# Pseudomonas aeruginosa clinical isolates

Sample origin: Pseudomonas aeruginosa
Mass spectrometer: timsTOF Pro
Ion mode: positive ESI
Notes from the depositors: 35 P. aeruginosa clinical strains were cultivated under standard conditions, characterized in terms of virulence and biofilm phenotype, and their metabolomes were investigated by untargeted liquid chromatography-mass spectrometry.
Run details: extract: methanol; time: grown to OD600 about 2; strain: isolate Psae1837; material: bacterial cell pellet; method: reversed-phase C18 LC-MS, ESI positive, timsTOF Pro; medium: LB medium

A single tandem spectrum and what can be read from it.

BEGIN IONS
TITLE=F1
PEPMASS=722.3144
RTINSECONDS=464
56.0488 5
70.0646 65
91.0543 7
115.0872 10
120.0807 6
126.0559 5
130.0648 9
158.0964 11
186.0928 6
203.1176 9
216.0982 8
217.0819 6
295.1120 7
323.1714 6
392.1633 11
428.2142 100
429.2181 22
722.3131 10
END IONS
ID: Likely formula C32H47N7O10S ([M+H]+, ion C32H48N7O10S+). This scan alone may not settle the call.
Structure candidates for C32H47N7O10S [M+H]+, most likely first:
  CS(=O)CCC(N)C(=O)NC(Cc1ccccc1)C(=O)N1CCCC1C(=O)N1CCCC1C(=O)NC(CCC(N)=O)C(=O)NC(CO)C(=O)O (in silico): 14%
  none of these: 86%
